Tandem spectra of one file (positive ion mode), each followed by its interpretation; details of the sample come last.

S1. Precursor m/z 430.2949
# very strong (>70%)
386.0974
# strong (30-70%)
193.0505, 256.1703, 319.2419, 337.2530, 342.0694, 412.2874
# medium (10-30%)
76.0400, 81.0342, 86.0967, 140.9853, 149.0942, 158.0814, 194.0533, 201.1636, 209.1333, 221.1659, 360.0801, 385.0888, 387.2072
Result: Tentative composition C26H40NO4+. Retention time: 698 s.

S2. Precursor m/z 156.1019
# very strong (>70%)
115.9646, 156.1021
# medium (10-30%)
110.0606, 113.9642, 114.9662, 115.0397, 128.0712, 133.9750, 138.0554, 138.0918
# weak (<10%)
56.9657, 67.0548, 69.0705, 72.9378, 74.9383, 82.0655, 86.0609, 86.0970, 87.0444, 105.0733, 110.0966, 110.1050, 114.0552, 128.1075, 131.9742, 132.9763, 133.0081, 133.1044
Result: Likely formula C8H13NO2 ([M+H]+, ion C8H14NO2+). Retention time: 692 s.

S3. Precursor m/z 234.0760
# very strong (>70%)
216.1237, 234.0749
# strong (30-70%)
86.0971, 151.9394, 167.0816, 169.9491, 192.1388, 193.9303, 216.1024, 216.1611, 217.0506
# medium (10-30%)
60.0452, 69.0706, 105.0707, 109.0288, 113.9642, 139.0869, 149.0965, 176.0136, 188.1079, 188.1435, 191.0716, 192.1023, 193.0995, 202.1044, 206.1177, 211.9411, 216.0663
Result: Tentative composition C12H12NO4+. Retention time: 703 s.

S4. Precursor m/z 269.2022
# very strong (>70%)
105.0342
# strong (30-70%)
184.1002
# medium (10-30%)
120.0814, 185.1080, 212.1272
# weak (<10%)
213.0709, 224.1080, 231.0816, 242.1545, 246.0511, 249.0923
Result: Likely formula C18H24N2 ([M+H]+, ion C18H25N2+). Retention time: 693 s.

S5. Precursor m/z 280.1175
# very strong (>70%)
86.0972 [C5H12N+]
# medium (10-30%)
132.1024 [C6H14NO2+], 135.0447 [C8H7O2+], 234.1498
# weak (<10%)
121.0655 [C8H9O+]
Result: Tentative composition C14H18NO5+. Retention time: 695 s.

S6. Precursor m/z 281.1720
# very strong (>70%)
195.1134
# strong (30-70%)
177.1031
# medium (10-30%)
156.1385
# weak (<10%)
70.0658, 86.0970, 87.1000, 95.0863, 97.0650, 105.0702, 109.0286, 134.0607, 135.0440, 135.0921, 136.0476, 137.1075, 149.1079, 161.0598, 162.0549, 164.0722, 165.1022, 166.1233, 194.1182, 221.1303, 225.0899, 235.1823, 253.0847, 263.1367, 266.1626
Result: Tentative composition C14H26NaO4+. This spectrum alone may not be enough to confirm it. Retention time: 698 s.

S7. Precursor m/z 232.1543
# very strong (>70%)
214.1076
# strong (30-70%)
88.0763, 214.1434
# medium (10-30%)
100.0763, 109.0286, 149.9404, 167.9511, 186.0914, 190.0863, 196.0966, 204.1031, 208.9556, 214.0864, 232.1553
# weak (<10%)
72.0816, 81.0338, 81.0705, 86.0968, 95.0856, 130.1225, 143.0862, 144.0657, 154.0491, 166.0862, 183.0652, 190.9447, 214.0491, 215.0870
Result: Tentative composition C11H22NO4+. Retention time: 693 s.

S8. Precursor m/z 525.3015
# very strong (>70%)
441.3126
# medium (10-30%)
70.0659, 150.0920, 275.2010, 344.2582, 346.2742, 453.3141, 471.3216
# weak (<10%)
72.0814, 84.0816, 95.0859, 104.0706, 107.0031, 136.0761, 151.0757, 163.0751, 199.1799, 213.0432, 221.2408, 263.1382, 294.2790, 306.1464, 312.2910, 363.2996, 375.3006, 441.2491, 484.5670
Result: Small ions: 150.0920 C9H12NO+, 136.0761 C8H10NO+, 95.0859 C7H11+, 72.0814 C4H10N+, 70.0659 C4H8N+. Commonly read as 70.0659 (proline immonium), though other structures fit. Retention time: 697 s.

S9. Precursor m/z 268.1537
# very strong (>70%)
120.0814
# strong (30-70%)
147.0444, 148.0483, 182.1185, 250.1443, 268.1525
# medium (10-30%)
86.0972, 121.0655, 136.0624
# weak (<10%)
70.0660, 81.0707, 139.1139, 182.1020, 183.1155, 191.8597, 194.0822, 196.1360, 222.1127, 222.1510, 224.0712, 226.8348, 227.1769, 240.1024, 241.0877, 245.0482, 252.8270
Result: Mass differences fit H2O to 250.1443. Small ions: 136.0624 C5H6N5+, 121.0655 C8H9O+, 120.0814 C8H10N+, 86.0972 C5H12N+, 81.0707 C6H9+. Commonly read as 120.0814 (phenylalanine immonium), though other structures fit. Retention time: 706 s.

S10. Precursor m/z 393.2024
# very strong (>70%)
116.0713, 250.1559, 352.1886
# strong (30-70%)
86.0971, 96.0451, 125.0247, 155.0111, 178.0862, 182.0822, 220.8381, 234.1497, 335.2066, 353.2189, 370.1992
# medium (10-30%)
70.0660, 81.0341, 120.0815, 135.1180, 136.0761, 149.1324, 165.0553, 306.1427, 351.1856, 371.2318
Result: Small ions: 136.0761 C8H10NO+, 120.0815 C8H10N+, 116.0713 C5H10NO2+, 96.0451 C5H6NO+, 86.0971 C5H12N+, 81.0341 C5H5O+. Commonly read as 136.0761 (tyrosine immonium), 120.0815 (phenylalanine immonium), 86.0971 (leucine or isoleucine immonium), though other structures fit. Retention time: 694 s.

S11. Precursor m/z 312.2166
# very strong (>70%)
213.0667, 266.1296
# strong (30-70%)
72.0817 [C4H10N+], 118.0868 [C5H12NO2+]
# medium (10-30%)
57.0708 [C4H9+], 69.0706 [C5H9+], 71.0864 [C5H11+], 81.0340 [C5H5O+], 81.0706 [C6H9+], 85.1016 [C6H13+], 86.0973 [C5H12N+], 95.0498 [C6H7O+], 95.0861 [C7H11+], 109.1021 [C8H13+], 144.0813 [C10H10N+], 147.0441 [C9H7O2+], 152.1071 [C9H14NO+], 153.1110, 182.0604, 192.1022, 199.1154, 219.1138, 266.2122 [C16H28NO2+ loss of CH2O2]
# weak (<10%)
87.1006, 109.0292 [C6H5O2+], 185.0718, 195.0568, 266.0813
Result: Ion formula C17H30NO4+; adduct and structure open. Retention time: 698 s.

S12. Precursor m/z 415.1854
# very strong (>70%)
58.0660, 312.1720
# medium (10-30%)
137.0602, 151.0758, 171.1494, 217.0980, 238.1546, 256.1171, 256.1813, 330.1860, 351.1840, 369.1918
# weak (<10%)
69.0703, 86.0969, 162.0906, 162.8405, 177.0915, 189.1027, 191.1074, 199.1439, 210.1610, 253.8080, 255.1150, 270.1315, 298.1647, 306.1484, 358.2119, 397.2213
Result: Small ions: 86.0969 C5H12N+, 69.0703 C5H9+. Retention time: 696 s.

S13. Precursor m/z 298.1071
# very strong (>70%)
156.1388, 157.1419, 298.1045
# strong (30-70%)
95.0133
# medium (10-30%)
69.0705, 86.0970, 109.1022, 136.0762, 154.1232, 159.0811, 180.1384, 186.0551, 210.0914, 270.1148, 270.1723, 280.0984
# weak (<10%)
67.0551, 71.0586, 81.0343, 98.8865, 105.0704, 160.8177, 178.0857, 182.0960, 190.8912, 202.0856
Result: Tentative composition C17H16NO4+. May be an in-source fragment. Retention time: 699 s.

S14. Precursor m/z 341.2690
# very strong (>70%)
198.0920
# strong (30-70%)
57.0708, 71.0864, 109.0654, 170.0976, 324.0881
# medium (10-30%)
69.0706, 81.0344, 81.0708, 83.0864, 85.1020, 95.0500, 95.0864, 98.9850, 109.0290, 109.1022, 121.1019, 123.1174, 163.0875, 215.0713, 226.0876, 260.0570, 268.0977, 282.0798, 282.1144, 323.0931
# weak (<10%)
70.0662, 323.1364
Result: Likely formula C20H36O4 ([M+H]+, ion C20H37O4+). Retention time: 708 s.

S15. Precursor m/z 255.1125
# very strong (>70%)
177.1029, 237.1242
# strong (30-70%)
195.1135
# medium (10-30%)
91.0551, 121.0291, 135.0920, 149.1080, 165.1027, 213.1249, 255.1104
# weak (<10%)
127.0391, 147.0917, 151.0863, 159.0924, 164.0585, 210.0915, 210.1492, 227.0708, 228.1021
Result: Small ions: 165.1027 C9H13N2O+, 159.0924 C10H11N2+, 149.1080 C9H13N2+, 135.0920 C8H11N2+, 91.0551 C7H7+. Retention time: 700 s.

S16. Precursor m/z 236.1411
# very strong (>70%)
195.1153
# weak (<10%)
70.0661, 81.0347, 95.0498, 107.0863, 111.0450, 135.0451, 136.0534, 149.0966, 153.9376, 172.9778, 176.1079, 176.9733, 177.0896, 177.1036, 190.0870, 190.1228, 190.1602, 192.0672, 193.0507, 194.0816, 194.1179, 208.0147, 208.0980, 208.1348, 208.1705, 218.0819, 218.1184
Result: Small ions: 149.0966 C10H13O+, 95.0498 C6H7O+. Retention time: 706 s.

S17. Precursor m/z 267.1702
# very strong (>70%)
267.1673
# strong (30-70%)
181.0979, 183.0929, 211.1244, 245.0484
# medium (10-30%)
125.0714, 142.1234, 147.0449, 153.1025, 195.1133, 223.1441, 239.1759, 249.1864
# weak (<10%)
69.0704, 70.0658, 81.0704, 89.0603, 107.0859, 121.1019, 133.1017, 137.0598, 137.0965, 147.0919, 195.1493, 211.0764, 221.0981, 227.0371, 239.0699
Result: Mass differences fit CO to 239.1759. Small ions: 153.1025 C8H13N2O+, 147.0919 C9H11N2+, 142.1234 C8H16NO+, 137.0965 C9H13O+, 133.1017 C10H13+, 125.0714 C6H9N2O+, 121.1019 C9H13+, 107.0859 C8H11+, 89.0603 C4H9O2+, 81.0704 C6H9+, 70.0658 C4H8N+, 69.0704 C5H9+. Commonly read as 89.0603 (polyethylene glycol unit), 70.0658 (proline immonium), though other structures fit. Retention time: 696 s.

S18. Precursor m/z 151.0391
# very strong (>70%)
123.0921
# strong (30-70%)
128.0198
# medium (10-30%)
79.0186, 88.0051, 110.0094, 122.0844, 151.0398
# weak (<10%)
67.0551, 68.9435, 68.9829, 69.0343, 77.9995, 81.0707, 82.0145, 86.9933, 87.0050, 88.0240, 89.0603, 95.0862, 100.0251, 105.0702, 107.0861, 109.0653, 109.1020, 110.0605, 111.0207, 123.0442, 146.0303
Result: Tentative composition C8H7O3+. May be an in-source fragment. Retention time: 704 s.

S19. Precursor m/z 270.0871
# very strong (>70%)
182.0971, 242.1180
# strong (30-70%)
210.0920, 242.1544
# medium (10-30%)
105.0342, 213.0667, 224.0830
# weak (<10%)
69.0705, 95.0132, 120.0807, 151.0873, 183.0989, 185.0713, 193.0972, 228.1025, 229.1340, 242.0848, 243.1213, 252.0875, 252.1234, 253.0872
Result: Likely formula C14H11N3O3 ([M+H]+, ion C14H12N3O3+). Retention time: 699 s.

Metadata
Source given for the study: cereal vinegar sediment (food)
Mass spectrometer: Q Exactive HF-X
Sample: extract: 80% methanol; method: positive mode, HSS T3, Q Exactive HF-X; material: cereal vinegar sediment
Title: LC-MS raw data for cereal vinegar sediments
Tags: cereal vinegar sediment, LC-MS
